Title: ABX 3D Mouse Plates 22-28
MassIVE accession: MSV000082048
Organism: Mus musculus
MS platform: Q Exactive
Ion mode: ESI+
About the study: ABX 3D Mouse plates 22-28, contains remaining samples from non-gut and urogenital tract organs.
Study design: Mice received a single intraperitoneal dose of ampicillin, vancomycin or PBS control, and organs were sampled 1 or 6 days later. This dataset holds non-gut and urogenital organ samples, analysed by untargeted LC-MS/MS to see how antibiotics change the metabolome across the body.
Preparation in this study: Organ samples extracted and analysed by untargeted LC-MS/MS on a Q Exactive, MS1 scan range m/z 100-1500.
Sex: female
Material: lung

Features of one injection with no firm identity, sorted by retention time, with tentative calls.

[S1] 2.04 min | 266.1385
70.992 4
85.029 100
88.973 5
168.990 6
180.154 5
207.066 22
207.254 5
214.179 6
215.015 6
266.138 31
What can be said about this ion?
Tentative composition C14H20NO4+. Likely class: Benzene and substituted derivatives. (p = 0.82).
Peak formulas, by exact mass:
  266.138 C14H20NO4+ (precursor)
  207.066 C11H11O4+ (loss of C3H9N)
  85.029 C4H5O2+ (loss of C10H15NO2)

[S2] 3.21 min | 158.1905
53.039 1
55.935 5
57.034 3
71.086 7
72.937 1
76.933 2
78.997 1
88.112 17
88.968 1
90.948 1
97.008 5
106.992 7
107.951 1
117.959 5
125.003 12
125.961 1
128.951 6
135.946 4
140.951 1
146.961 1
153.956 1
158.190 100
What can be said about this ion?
The ion is C10H24N+.

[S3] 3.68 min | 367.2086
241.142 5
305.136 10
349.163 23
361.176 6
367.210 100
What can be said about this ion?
Tentative composition C18H32NaO6+.
